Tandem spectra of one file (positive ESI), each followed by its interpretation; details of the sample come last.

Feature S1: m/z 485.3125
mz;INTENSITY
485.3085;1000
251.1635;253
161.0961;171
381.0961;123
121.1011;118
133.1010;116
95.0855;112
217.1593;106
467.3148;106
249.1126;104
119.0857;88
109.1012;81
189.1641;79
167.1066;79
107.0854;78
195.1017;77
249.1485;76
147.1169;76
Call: Ion formula probably C26H45O8+. Observed at 296 s.
Fragment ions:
- 95.0855 = C7H11+
- 107.0854 = C8H11+
- 109.1012 = C8H13+
- 119.0857 = C9H11+
- 133.1010 = C10H13+
- 147.1169 = C11H15+
- 161.0961 = C11H13O+
- 167.1066 = C10H15O2+
- 189.1641 = C14H21+
- 195.1017 = C11H15O3+
- 217.1593 = C15H21O+
- 249.1126 = C14H17O4+
- 249.1485 = C15H21O3+
- 251.1635 = C15H23O3+
- 485.3085 = C26H45O8+ (precursor)

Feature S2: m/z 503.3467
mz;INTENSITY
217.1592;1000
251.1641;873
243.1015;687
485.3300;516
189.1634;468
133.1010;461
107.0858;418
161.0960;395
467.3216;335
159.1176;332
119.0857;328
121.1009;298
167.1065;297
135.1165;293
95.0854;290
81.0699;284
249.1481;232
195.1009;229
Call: Small ions: 159.1176 C12H15+, 135.1165 C10H15+, 133.1010 C10H13+, 119.0857 C9H11+, 107.0858 C8H11+, 95.0854 C7H11+, 81.0699 C6H9+. Formula candidates: C29H47N2O5+ (86% of fragment height). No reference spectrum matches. Observed at 299 s.

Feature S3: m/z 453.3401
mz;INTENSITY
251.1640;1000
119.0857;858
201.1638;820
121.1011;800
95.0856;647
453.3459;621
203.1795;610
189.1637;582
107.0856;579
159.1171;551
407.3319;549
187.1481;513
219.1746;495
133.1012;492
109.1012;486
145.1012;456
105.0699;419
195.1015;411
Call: Formula candidates: C27H49O3S+ (100% of fragment height). If C27H49O3S+: assigned ions: 407.3319 C26H47OS+, 251.1640 C15H23O3+, 219.1746 C15H23O+, 203.1795 C15H23+, 201.1638 C15H21+, 195.1015 C11H15O3+, 189.1637 C14H21+, 187.1481 C14H19+, 159.1171 C12H15+, 145.1012 C11H13+, 133.1012 C10H13+, 119.0857 C9H11+, 109.1012 C8H13+, 107.0856 C8H11+, 105.0699 C8H9+, 95.0856 C7H11+. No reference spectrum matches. Observed at 303 s.

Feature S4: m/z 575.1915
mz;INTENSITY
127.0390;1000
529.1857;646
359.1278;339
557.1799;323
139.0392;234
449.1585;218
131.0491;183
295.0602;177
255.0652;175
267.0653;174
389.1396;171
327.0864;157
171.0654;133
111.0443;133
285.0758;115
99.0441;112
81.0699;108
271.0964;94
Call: Ion formula probably C32H31O10+. Observed at 308 s.
Fragment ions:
- 81.0699 = C6H9+
- 99.0441 = C5H7O2+
- 111.0443 = C6H7O2+
- 127.0390 = C6H7O3+
- 131.0491 = C9H7O+
- 139.0392 = C7H7O3+
- 171.0654 = C8H11O4+
- 255.0652 = C15H11O4+
- 267.0653 = C16H11O4+
- 271.0964 = C16H15O4+
- 285.0758 = C16H13O5+
- 295.0602 = C17H11O5+
- 327.0864 = C18H15O6+
- 359.1278 = C23H19O4+
- 389.1396 = C24H21O5+
- 449.1585 = C26H25O7+
- 529.1857 = C31H29O8+ (CH2O2 lost)
- 557.1799 = C32H29O9+ (H2O lost)

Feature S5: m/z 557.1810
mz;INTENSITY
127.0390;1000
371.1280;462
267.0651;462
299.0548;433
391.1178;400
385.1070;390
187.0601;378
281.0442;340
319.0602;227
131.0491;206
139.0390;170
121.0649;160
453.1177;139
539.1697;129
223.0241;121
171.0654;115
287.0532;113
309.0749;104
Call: Ion formula probably C32H29O9+. Observed at 308 s.
Fragment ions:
- 121.0649 = C8H9O+
- 127.0390 = C6H7O3+
- 131.0491 = C9H7O+
- 139.0390 = C7H7O3+
- 171.0654 = C8H11O4+
- 187.0601 = C8H11O5+
- 223.0241 = C10H7O6+
- 267.0651 = C16H11O4+
- 281.0442 = C16H9O5+
- 299.0548 = C16H11O6+
- 309.0749 = C18H13O5+
- 319.0602 = C19H11O5+
- 371.1280 = C24H19O4+
- 385.1070 = C24H17O5+
- 391.1178 = C23H19O6+
- 453.1177 = C24H21O9+
- 539.1697 = C32H27O8+ (H2O lost)

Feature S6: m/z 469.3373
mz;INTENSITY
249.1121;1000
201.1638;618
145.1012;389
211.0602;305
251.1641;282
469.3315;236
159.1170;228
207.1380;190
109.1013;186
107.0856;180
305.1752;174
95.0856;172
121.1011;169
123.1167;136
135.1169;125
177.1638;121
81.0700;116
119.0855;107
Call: Small ions: 159.1170 C12H15+, 145.1012 C11H13+, 135.1169 C10H15+, 123.1167 C9H15+, 119.0855 C9H11+, 109.1013 C8H13+, 107.0856 C8H11+, 95.0856 C7H11+, 81.0700 C6H9+. Formula candidates: C23H49O9+ (95% of fragment height). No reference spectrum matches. Observed at 310 s.

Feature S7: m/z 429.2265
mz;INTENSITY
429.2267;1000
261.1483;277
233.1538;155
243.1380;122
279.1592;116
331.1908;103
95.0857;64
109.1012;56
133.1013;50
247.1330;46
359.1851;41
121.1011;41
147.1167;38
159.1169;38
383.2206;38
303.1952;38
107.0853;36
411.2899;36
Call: Ion formula probably C25H33O6+. Observed at 313 s.
Fragment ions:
- 95.0857 = C7H11+
- 107.0853 = C8H11+
- 109.1012 = C8H13+
- 133.1013 = C10H13+
- 147.1167 = C11H15+
- 159.1169 = C12H15+
- 233.1538 = C15H21O2+
- 243.1380 = C16H19O2+
- 247.1330 = C15H19O3+
- 261.1483 = C16H21O3+
- 279.1592 = C16H23O4+
- 303.1952 = C19H27O3+
- 331.1908 = C20H27O4+ (C5H6O2 lost)
- 359.1851 = C21H27O5+ (C4H6O lost)
- 383.2206 = C24H31O4+ (CH2O2 lost)
- 429.2267 = C25H33O6+ (precursor)

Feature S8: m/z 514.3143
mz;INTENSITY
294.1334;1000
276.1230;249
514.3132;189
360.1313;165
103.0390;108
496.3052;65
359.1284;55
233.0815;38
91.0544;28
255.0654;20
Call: Small ions: 103.0390 C4H7O3+. Formula candidates: C30H44NO6+ (83% of fragment height); C28H45NNaO6+ (83% of fragment height). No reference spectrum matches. Observed at 315 s.

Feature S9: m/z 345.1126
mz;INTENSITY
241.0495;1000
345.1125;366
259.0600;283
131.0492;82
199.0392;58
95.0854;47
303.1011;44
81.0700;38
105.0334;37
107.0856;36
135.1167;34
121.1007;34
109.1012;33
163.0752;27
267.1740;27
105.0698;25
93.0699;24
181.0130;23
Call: Ion C22H17O4+, likely [M+H]+ of C22H16O4; structure open. Observed at 315 s.
Fragment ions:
- 131.0492 = C9H7O+
- 199.0392 = C12H7O3+
- 241.0495 = C14H9O4+
- 303.1011 = C20H15O3+ (C2H2O lost)
- 345.1125 = C22H17O4+ (precursor)
Ranked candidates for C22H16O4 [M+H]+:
- 0.14 1-(5-benzoyl-2,4-dihydroxyphenyl)-3-phenylprop-2-en-1-one, O=C(C=Cc1ccccc1)c1cc(C(=O)c2ccccc2)c(O)cc1O
- 0.86 other

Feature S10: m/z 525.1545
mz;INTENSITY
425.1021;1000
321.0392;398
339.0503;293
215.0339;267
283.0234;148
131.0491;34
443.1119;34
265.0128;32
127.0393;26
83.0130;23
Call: Formula candidates: C31H25O8+ (100% of fragment height). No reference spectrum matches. Observed at 316 s.

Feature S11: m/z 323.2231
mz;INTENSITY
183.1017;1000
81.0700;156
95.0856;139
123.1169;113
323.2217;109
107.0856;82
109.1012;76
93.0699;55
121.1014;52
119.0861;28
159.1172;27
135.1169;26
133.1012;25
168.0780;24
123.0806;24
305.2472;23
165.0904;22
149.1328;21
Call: Ion formula probably C19H31O4+. Observed at 322 s.
Fragment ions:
- 81.0700 = C6H9+
- 93.0699 = C7H9+
- 95.0856 = C7H11+
- 107.0856 = C8H11+
- 109.1012 = C8H13+
- 123.1169 = C9H15+
- 183.1017 = C10H15O3+
- 323.2217 = C19H31O4+ (precursor)

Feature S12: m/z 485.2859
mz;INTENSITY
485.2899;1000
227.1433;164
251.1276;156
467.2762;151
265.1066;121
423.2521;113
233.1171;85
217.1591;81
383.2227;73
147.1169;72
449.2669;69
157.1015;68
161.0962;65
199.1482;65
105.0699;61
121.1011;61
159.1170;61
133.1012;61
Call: Ion formula probably C27H42NaO6+. Observed at 327 s.
Fragment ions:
- 105.0699 = C8H9+
- 133.1012 = C10H13+
- 147.1169 = C11H15+
- 157.1015 = C12H13+
- 159.1170 = C12H15+
- 161.0962 = C11H13O+
- 199.1482 = C15H19+
- 217.1591 = C15H21O+
- 227.1433 = C16H19O+
- 233.1171 = C14H17O3+
- 251.1276 = C14H19O4+
- 265.1066 = C14H17O5+
- 383.2227 = C24H31O4+
- 467.2762 = C27H40NaO5+ (H2O lost)
- 485.2899 = C27H42NaO6+ (precursor)

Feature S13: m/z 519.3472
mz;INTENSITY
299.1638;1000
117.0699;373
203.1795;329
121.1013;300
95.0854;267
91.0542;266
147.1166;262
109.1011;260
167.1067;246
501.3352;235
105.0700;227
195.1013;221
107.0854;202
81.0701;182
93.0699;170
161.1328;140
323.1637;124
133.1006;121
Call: Mass differences fit H2O to 501.3352. Formula candidates: C34H47O4+ (100% of fragment height). If C34H47O4+: fragments: 501.3352 C34H45O3+, 323.1637 C21H23O3+, 299.1638 C19H23O3+, 203.1795 C15H23+, 195.1013 C11H15O3+, 167.1067 C10H15O2+, 161.1328 C12H17+, 147.1166 C11H15+, 133.1006 C10H13+, 117.0699 C9H9+, 109.1011 C8H13+, 107.0854 C8H11+, 105.0700 C8H9+, 95.0854 C7H11+, 93.0699 C7H9+, 91.0542 C7H7+, 81.0701 C6H9+. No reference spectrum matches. Observed at 341 s.

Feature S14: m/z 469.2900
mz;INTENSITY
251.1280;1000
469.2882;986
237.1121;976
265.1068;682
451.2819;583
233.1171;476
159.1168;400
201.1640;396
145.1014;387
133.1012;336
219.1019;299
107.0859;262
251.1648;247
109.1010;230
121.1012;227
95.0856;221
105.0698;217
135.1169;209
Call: Formula candidates: C24H41N2O7+ (96% of fragment height). If right, neutral C24H40N2O7, [M+H]+. If C24H41N2O7+: assigned ions: 451.2819 C24H39N2O6+, 265.1068 C14H17O5+, 251.1648 C15H23O3+, 251.1280 C14H19O4+, 237.1121 C13H17O4+, 233.1171 C14H17O3+, 219.1019 C13H15O3+, 201.1640 C15H21+, 159.1168 C12H15+, 145.1014 C11H13+, 135.1169 C10H15+, 133.1012 C10H13+, 109.1010 C8H13+, 107.0859 C8H11+, 105.0698 C8H9+, 95.0856 C7H11+. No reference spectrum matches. Observed at 343 s.

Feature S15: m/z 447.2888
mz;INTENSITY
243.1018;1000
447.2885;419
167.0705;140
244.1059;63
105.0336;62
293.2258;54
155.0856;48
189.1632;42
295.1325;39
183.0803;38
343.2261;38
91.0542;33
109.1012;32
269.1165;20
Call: Formula candidates: C30H39O3+ (94% of fragment height). If C30H39O3+: peaks explained: 293.2258 C22H29+, 243.1018 C15H15O3+, 189.1632 C14H21+, 167.0705 C9H11O3+, 155.0856 C12H11+, 105.0336 C7H5O+. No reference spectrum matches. Observed at 349 s.

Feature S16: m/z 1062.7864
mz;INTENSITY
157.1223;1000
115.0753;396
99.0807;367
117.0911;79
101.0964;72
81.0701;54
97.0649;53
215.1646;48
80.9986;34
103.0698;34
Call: Small ions: 101.0964 C6H13O+, 99.0807 C6H11O+, 81.0701 C6H9+. No confident formula. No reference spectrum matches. Observed at 350 s.

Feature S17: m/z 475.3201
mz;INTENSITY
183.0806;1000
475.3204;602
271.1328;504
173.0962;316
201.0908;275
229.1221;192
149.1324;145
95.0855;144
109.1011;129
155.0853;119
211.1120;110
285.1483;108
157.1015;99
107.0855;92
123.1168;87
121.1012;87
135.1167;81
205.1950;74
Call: Small ions: 157.1015 C12H13+, 155.0853 C12H11+, 149.1324 C11H17+, 135.1167 C10H15+, 123.1168 C9H15+, 109.1011 C8H13+, 107.0855 C8H11+, 95.0855 C7H11+. Formula candidates: C32H43O3+ (97% of fragment height); C24H47N2O5S+ (100% of fragment height). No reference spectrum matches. Observed at 353 s.

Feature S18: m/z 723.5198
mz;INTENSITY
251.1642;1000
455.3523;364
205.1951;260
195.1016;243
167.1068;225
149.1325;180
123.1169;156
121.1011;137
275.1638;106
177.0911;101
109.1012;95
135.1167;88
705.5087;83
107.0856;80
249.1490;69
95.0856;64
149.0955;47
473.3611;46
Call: Formula candidates: C38H76O10P+ (97% of fragment height); C45H71O7+ (100% of fragment height). If right, neutral C38H75O10P, [M+H]+. If C38H76O10P+: fragments: 705.5087 C38H74O9P+, 455.3523 C23H52O6P+, 275.1638 C17H23O3+, 251.1642 C15H23O3+, 249.1490 C15H21O3+, 205.1951 C15H25+, 195.1016 C11H15O3+, 177.0911 C11H13O2+, 167.1068 C10H15O2+, 149.1325 C11H17+, 149.0955 C10H13O+, 135.1167 C10H15+, 123.1169 C9H15+, 109.1012 C8H13+, 107.0856 C8H11+, 95.0856 C7H11+. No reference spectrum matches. Observed at 355 s.

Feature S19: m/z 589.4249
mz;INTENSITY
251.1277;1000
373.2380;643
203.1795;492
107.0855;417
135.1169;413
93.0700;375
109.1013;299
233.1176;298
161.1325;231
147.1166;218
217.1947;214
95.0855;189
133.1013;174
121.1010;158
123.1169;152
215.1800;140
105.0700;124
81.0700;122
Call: Ion formula probably C39H57O4+. Observed at 375 s.
Fragment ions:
- 81.0700 = C6H9+
- 93.0700 = C7H9+
- 95.0855 = C7H11+
- 105.0700 = C8H9+
- 107.0855 = C8H11+
- 109.1013 = C8H13+
- 123.1169 = C9H15+
- 133.1013 = C10H13+
- 135.1169 = C10H15+
- 147.1166 = C11H15+
- 161.1325 = C12H17+
- 203.1795 = C15H23+
- 215.1800 = C16H23+
- 217.1947 = C16H25+
- 233.1176 = C14H17O3+
- 251.1277 = C14H19O4+
- 373.2380 = C23H33O4+

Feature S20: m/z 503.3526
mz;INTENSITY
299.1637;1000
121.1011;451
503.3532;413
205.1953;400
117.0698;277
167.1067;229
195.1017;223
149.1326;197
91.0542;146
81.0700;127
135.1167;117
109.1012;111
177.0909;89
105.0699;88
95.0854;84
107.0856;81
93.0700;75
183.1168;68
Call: Formula candidates: C34H47O3+ (100% of fragment height); C26H51N2O5S+ (100% of fragment height). If C34H47O3+: fragment formulas: 299.1637 C19H23O3+, 205.1953 C15H25+, 195.1017 C11H15O3+, 183.1168 C14H15+, 177.0909 C11H13O2+, 167.1067 C10H15O2+, 149.1326 C11H17+, 135.1167 C10H15+, 117.0698 C9H9+, 109.1012 C8H13+, 107.0856 C8H11+, 105.0699 C8H9+, 95.0854 C7H11+, 93.0700 C7H9+, 91.0542 C7H7+, 81.0700 C6H9+. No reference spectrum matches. Observed at 376 s.

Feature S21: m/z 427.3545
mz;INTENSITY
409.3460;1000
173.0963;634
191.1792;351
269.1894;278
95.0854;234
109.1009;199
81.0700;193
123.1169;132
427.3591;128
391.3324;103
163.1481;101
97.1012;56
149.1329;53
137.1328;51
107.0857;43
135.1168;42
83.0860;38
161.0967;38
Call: Ion C29H47O2+, likely [M+H]+ of C29H46O2; structure open. Class: Steroids and steroid derivatives. Observed at 378 s.
Fragment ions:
- 81.0700 = C6H9+
- 95.0854 = C7H11+
- 97.1012 = C7H13+
- 107.0857 = C8H11+
- 109.1009 = C8H13+
- 123.1169 = C9H15+
- 135.1168 = C10H15+
- 137.1328 = C10H17+
- 149.1329 = C11H17+
- 163.1481 = C12H19+
- 173.0963 = C12H13O+
- 191.1792 = C14H23+
- 269.1894 = C19H25O+
- 409.3460 = C29H45O+ (H2O lost)
- 427.3591 = C29H47O2+ (precursor)

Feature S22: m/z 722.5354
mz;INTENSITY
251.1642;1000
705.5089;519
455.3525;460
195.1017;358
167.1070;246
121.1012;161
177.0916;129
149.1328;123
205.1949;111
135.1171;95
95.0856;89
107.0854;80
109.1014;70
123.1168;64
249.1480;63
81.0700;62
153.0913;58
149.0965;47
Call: Mass differences fit NH3 to 705.5089. Formula candidates: C45H72NO6+ (100% of fragment height); C40H72N3O8+ (100% of fragment height). If right, neutral C45H68O6, [M+NH4]+. If C45H72NO6+: fragments: 705.5089 C45H69O6+, 455.3525 C30H47O3+, 251.1642 C15H23O3+, 249.1480 C15H21O3+, 205.1949 C15H25+, 195.1017 C11H15O3+, 177.0916 C11H13O2+, 167.1070 C10H15O2+, 153.0913 C9H13O2+, 149.1328 C11H17+, 149.0965 C10H13O+, 135.1171 C10H15+, 123.1168 C9H15+, 109.1014 C8H13+, 107.0854 C8H11+, 95.0856 C7H11+, 81.0700 C6H9+. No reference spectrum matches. Observed at 388 s.

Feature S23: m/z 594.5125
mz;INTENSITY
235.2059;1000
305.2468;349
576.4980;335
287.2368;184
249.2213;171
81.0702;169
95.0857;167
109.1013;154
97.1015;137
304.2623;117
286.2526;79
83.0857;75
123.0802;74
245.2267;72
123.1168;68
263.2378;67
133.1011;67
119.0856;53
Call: Formula candidates: C36H68NO5+ (100% of fragment height). If right, neutral C36H67NO5, [M+H]+. If C36H68NO5+: assigned ions: 576.4980 C36H66NO4+, 305.2468 C20H33O2+, 304.2623 C20H34NO+, 287.2368 C20H31O+, 286.2526 C20H32N+, 263.2378 C18H31O+, 249.2213 C17H29O+, 245.2267 C18H29+, 235.2059 C16H27O+, 133.1011 C10H13+, 123.1168 C9H15+, 123.0802 C8H11O+, 119.0856 C9H11+, 109.1013 C8H13+, 97.1015 C7H13+, 95.0857 C7H11+, 83.0857 C6H11+, 81.0702 C6H9+. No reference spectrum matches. Observed at 417 s.

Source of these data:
The study covers: Pseudomonas, Bacillus, Melon
MS platform: Q Exactive
Material: soil
Treatment: Pseudomonas 1606 and 3610 together
Dataset: bacterized plants
